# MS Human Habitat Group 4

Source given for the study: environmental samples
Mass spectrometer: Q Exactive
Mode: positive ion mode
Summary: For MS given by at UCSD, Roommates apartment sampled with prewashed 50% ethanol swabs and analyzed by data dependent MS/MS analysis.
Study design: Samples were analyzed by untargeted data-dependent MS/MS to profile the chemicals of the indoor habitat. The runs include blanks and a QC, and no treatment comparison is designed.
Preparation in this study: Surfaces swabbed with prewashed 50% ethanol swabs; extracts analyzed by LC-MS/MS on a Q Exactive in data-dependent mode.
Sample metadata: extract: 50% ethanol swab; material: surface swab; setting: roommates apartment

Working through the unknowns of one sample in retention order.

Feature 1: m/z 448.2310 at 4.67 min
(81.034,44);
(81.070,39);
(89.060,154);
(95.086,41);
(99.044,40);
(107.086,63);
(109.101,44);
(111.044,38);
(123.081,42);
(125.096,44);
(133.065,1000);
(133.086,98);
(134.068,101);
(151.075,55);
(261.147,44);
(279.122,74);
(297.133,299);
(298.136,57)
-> Ion C24H34NO7+, likely [M+NH4]+ of C24H30O7; structure open. (p = 0.86).
Peak assignments: 81.034 C5H5O+; 95.086 C7H11+; 99.044 C5H7O2+; 107.086 C8H11+; 109.101 C8H13+; 123.081 C8H11O+; 125.096 C8H13O+; 133.065 C9H9O+; 151.075 C9H11O2+; 279.122 C15H19O5+; 297.133 C15H21O6+

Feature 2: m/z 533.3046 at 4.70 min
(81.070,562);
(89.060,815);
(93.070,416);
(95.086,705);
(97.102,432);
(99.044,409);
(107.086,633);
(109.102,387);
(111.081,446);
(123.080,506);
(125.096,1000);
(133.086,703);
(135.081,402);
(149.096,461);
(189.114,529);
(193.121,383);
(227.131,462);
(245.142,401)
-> Small ions: 149.096 C10H13O+, 135.081 C9H11O+, 125.096 C8H13O+, 123.080 C8H11O+, 111.081 C7H11O+, 109.102 C8H13+, 107.086 C8H11+, 99.044 C5H7O2+, 97.102 C7H13+, 95.086 C7H11+, 93.070 C7H9+, 89.060 C4H9O2+, 81.070 C6H9+.

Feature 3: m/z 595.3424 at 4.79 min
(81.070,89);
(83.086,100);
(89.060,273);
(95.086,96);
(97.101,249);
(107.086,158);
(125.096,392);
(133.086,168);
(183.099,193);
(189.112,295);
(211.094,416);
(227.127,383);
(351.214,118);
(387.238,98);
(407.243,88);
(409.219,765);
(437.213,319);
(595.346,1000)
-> Best ion formula, uncertain: C30H52NaO10+. (p = 0.51).
Peak assignments: 81.070 C6H9+; 83.086 C6H11+; 89.060 C4H9O2+; 95.086 C7H11+; 97.101 C7H13+; 107.086 C8H11+; 125.096 C8H13O+; 183.099 C8H16NaO3+; 189.112 C9H17O4+; 211.094 C9H16NaO4+; 227.127 C12H19O4+; 351.214 C18H32NaO5+; 387.238 C20H35O7+; 407.243 C23H35O6+; 409.219 C20H34NaO7+; 437.213 C21H34NaO8+; 595.346 C30H52NaO10+ precursor

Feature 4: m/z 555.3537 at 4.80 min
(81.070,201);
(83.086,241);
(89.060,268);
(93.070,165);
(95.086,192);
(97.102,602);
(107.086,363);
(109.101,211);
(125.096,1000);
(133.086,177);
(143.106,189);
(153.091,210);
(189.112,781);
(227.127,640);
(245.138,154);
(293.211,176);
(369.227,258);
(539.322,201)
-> Candidate ion formulas, none certain: C30H51O9+ (score 0.31, explains 100%). Small ions: 143.106 C8H15O2+, 125.096 C8H13O+, 109.101 C8H13+, 107.086 C8H11+, 97.102 C7H13+, 95.086 C7H11+, 93.070 C7H9+, 89.060 C4H9O2+, 83.086 C6H11+, 81.070 C6H9+.

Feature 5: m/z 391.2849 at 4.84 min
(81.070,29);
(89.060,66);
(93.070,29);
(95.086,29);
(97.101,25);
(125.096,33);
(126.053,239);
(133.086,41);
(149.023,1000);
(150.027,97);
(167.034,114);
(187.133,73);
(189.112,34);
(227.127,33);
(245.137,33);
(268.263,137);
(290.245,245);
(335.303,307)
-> Ion C24H39O4+, likely [M+H]+ of C24H38O4; structure open. Class: Benzene and substituted derivatives. (p = 0.70).
Peak assignments: 149.023 C8H5O3+; 167.034 C8H7O4+; 187.133 C10H19O3+

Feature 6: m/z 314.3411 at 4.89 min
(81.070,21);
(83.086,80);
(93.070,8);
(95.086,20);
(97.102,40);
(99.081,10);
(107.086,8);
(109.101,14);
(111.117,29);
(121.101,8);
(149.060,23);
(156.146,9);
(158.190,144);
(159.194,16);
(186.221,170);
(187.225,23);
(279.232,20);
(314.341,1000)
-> Best ion formula, uncertain: C20H44NO+. (p = 0.82).
Peak assignments: 81.070 C6H9+; 83.086 C6H11+; 95.086 C7H11+; 97.102 C7H13+; 99.081 C6H11O+; 109.101 C8H13+; 111.117 C8H15+; 158.190 C10H24N+; 186.221 C12H28N+; 314.341 C20H44NO+ precursor

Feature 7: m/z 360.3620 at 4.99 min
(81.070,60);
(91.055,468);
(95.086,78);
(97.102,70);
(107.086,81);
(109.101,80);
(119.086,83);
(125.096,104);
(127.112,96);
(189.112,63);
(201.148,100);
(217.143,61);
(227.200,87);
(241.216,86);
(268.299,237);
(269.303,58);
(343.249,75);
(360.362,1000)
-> [M]+ of C25H46N; a weak lead is Cetalkonium, CCCCCCCCCCCCCCCC[N+](C)(C)Cc1ccccc1 or something close to it. Class: Benzene and substituted derivatives. (p = 0.61).
Peak assignments: 81.070 C6H9+; 91.055 C7H7+; 95.086 C7H11+; 97.102 C7H13+; 107.086 C8H11+; 109.101 C8H13+; 119.086 C9H11+; 268.299 C18H38N+ (C7H8 lost); 360.362 C25H46N+ precursor
Structure candidates for C25H46N [M]+, most likely first: Cetalkonium, CCCCCCCCCCCCCCCC[N+](C)(C)Cc1ccccc1, p=0.61; something else, p=0.39

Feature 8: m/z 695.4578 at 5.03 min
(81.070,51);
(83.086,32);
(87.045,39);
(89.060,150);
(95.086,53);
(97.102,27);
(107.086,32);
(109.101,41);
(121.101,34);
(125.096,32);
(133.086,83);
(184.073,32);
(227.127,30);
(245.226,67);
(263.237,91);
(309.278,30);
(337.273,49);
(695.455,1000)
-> Best ion formula, uncertain: C33H68NaO13+. Another ion of the same compound would help confirm this. (p = 0.63).
Peak assignments: 81.070 C6H9+; 83.086 C6H11+; 87.045 C4H7O2+; 89.060 C4H9O2+; 95.086 C7H11+; 97.102 C7H13+; 107.086 C8H11+; 109.101 C8H13+; 121.101 C9H13+; 125.096 C8H13O+; 184.073 C9H12O4+•; 227.127 C12H19O4+; 245.226 C18H29+; 263.237 C18H31O+; 309.278 C20H37O2+; 337.273 C21H37O3+; 695.455 C33H68NaO13+ precursor

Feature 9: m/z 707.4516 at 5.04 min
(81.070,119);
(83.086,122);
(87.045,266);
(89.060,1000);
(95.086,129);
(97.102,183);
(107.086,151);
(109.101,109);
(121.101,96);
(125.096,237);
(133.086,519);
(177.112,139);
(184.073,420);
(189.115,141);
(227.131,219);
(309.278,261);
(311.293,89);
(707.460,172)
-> Small ions: 125.096 C8H13O+, 121.101 C9H13+, 109.101 C8H13+, 107.086 C8H11+, 97.102 C7H13+, 95.086 C7H11+, 89.060 C4H9O2+, 87.045 C4H7O2+, 83.086 C6H11+, 81.070 C6H9+.

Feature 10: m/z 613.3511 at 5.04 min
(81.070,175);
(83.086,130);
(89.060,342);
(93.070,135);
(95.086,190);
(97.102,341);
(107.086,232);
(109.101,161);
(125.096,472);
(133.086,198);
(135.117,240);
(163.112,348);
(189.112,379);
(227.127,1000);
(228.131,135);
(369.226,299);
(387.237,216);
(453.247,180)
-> Small ions: 163.112 C11H15O+, 135.117 C10H15+, 125.096 C8H13O+, 109.101 C8H13+, 107.086 C8H11+, 97.102 C7H13+, 95.086 C7H11+, 93.070 C7H9+, 89.060 C4H9O2+, 83.086 C6H11+, 81.070 C6H9+.

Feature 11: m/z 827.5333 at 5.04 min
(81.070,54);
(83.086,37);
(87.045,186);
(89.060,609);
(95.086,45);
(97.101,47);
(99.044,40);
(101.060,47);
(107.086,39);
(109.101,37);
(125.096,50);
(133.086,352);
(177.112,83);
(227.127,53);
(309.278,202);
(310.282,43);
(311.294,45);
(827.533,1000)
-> Best ion formula, uncertain: C39H80NaO16+. Another ion of the same compound would help confirm this. (p = 0.69).
Peak assignments: 81.070 C6H9+; 83.086 C6H11+; 87.045 C4H7O2+; 89.060 C4H9O2+; 95.086 C7H11+; 97.101 C7H13+; 99.044 C5H7O2+; 101.060 C5H9O2+; 107.086 C8H11+; 109.101 C8H13+; 125.096 C8H13O+; 177.112 C8H17O4+; 227.127 C12H19O4+; 309.278 C20H37O2+; 311.294 C20H39O2+; 827.533 C39H80NaO16+ precursor

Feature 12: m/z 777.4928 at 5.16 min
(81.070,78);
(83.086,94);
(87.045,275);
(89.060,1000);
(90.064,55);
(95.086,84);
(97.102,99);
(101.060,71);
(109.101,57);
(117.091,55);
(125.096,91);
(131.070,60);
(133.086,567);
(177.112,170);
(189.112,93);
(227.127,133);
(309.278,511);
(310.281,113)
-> Small ions: 131.070 C6H11O3+, 125.096 C8H13O+, 117.091 C6H13O2+, 109.101 C8H13+, 101.060 C5H9O2+, 97.102 C7H13+, 95.086 C7H11+, 89.060 C4H9O2+, 87.045 C4H7O2+, 83.086 C6H11+, 81.070 C6H9+.

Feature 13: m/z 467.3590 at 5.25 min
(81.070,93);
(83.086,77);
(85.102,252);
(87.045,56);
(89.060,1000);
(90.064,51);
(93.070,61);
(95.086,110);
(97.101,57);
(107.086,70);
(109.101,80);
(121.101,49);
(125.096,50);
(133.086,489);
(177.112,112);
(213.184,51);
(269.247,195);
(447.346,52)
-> Best ion formula, uncertain: C24H51O8+. Another ion of the same compound would help confirm this. (p = 0.53).
Peak assignments: 81.070 C6H9+; 83.086 C6H11+; 85.102 C6H13+; 87.045 C4H7O2+; 89.060 C4H9O2+; 93.070 C7H9+; 95.086 C7H11+; 97.101 C7H13+; 107.086 C8H11+; 109.101 C8H13+; 121.101 C9H13+; 125.096 C8H13O+; 177.112 C8H17O4+; 213.184 C13H25O2+

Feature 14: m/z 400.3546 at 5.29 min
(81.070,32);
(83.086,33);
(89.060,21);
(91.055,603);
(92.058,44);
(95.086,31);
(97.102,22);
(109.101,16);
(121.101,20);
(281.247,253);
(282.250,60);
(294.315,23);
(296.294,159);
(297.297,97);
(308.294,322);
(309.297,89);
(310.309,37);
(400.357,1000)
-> Best ion formula, uncertain: C25H47NNaO+. (p = 0.60).
Peak assignments: 81.070 C6H9+; 83.086 C6H11+; 91.055 C7H7+; 95.086 C7H11+; 296.294 C19H38NO+; 308.294 C20H38NO+ (C5H9Na lost); 310.309 C20H40NO+ (C5H7Na lost); 400.357 C25H47NNaO+ precursor

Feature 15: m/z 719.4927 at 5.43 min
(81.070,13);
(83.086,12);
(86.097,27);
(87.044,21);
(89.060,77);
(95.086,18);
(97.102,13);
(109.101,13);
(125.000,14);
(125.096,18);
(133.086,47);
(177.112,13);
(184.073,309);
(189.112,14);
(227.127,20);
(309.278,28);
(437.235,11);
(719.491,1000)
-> Small ions: 125.096 C8H13O+, 95.086 C7H11+, 89.060 C4H9O2+, 87.044 C4H7O2+, 86.097 C5H12N+.

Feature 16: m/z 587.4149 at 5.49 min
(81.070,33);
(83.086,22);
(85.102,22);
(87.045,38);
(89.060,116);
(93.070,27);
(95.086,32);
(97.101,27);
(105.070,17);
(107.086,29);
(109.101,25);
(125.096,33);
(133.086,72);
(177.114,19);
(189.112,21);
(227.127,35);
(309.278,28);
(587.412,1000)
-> Candidate ion formulas, none certain: C32H59O9+ (score 0.81, explains 92%). Top candidate: [M+H]+ of C32H58O9. If C32H59O9+: main product ions: 309.278 C20H37O2+, 227.127 C12H19O4+, 189.112 C9H17O4+, 125.096 C8H13O+, 109.101 C8H13+, 107.086 C8H11+, 105.070 C8H9+, 97.101 C7H13+, 95.086 C7H11+, 93.070 C7H9+, 87.045 C4H7O2+, 85.102 C6H13+, 83.086 C6H11+, 81.070 C6H9+.

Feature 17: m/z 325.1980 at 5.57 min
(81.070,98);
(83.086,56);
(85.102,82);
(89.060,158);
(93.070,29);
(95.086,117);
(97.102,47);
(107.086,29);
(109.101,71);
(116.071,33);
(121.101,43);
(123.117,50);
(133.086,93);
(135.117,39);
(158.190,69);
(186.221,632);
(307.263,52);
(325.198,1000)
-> Composition C16H30NaO5+; not identified further. Another ion of the same compound would help confirm this.

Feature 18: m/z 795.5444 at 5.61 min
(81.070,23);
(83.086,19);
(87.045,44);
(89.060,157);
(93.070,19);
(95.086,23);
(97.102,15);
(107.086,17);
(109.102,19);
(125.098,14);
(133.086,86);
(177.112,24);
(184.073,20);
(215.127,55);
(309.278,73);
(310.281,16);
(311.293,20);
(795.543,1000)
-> Best ion formula, uncertain: C39H80NaO14+. Another ion of the same compound would help confirm this. (p = 0.66).
Peak assignments: 81.070 C6H9+; 83.086 C6H11+; 87.045 C4H7O2+; 89.060 C4H9O2+; 93.070 C7H9+; 95.086 C7H11+; 97.102 C7H13+; 107.086 C8H11+; 109.102 C8H13+; 177.112 C8H17O4+; 184.073 C9H12O4+•; 215.127 C11H19O4+; 309.278 C20H37O2+; 311.293 C20H39O2+; 795.543 C39H80NaO14+ precursor

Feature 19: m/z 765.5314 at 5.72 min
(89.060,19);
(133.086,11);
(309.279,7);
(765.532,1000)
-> Ion C38H78NaO13+, likely [M+Na]+ of C38H78O13; structure open. Class: Organooxygen compounds. Another ion of the same compound would help confirm this. (p = 0.89).
Peak assignments: 89.060 C4H9O2+; 309.279 C20H37O2+; 765.532 C38H78NaO13+ precursor

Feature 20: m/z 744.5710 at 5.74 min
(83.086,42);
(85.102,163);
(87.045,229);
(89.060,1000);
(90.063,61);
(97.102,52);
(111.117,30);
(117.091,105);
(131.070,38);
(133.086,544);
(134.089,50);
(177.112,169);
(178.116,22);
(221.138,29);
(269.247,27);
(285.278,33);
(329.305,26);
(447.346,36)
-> Small ions: 117.091 C6H13O2+, 97.102 C7H13+, 89.060 C4H9O2+, 87.045 C4H7O2+, 85.102 C6H13+.

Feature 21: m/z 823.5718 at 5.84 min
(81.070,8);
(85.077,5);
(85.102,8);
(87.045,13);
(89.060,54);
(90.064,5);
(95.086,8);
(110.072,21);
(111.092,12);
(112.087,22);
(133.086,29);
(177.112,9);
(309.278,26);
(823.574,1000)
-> Ion C41H84NaO14+, likely [M+Na]+ of C41H84O14; structure open. Another ion of the same compound would help confirm this. (p = 0.75).
Peak assignments: 81.070 C6H9+; 85.102 C6H13+; 87.045 C4H7O2+; 89.060 C4H9O2+; 95.086 C7H11+; 177.112 C8H17O4+; 309.278 C20H37O2+; 823.574 C41H84NaO14+ precursor

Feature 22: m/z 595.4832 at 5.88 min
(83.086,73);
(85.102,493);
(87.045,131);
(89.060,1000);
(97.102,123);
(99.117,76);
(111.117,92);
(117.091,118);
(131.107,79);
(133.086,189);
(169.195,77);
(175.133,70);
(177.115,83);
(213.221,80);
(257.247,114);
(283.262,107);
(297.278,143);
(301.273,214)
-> Small ions: 169.195 C12H25+, 131.107 C7H15O2+, 117.091 C6H13O2+, 111.117 C8H15+, 99.117 C7H15+, 97.102 C7H13+, 89.060 C4H9O2+, 87.045 C4H7O2+, 85.102 C6H13+, 83.086 C6H11+.

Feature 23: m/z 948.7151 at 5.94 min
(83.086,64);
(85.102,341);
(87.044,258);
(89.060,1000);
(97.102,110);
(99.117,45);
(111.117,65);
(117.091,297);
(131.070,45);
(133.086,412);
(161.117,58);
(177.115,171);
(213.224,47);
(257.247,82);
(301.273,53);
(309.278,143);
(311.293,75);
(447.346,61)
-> Ion C48H102NO16+, likely [M+NH4]+ of C48H98O16; structure open. (p = 0.87).
Peak assignments: 83.086 C6H11+; 85.102 C6H13+; 87.044 C4H7O2+; 89.060 C4H9O2+; 97.102 C7H13+; 99.117 C7H15+; 111.117 C8H15+; 117.091 C6H13O2+; 131.070 C6H11O3+; 161.117 C8H17O3+; 177.115 C11H15NO+•; 257.247 C16H33O2+; 301.273 C18H37O3+; 309.278 C20H37O2+; 447.346 C28H47O4+
Structure candidates for C48H98O16 [M+NH4]+, most likely first: CCCCCCCCCCCCCCCCCCOCCOCCOCCOCCOCCOCCOCCOCCOCCOCCOCCOCCOCCOCCOCCO, p=0.48; something else, p=0.52

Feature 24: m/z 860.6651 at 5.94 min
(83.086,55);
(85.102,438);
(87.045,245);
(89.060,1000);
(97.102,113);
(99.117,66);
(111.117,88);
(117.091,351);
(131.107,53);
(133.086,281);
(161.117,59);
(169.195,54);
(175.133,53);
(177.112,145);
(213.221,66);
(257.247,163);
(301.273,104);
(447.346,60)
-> [M+NH4]+ of C44H90O14; a weak lead is CCCCCCCCCCCCCCCCCCOCCOCCOCCOCCOCCOCCOCCOCCOCCOCCOCCOCCOCCO or something close to it. Class: Organooxygen compounds. (p = 0.52).
Peak assignments: 83.086 C6H11+; 85.102 C6H13+; 87.045 C4H7O2+; 89.060 C4H9O2+; 97.102 C7H13+; 99.117 C7H15+; 111.117 C8H15+; 117.091 C6H13O2+; 131.107 C7H15O2+; 161.117 C8H17O3+; 169.195 C12H25+; 175.133 C9H19O3+; 177.112 C8H17O4+; 213.221 C14H29O+; 257.247 C16H33O2+; 301.273 C18H37O3+; 447.346 C28H47O4+

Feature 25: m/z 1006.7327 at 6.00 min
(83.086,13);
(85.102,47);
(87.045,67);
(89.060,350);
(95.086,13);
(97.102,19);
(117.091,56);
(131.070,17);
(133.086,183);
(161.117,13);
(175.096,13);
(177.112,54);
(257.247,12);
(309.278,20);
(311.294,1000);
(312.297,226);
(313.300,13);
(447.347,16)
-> Small ions: 117.091 C6H13O2+, 89.060 C4H9O2+, 87.045 C4H7O2+.
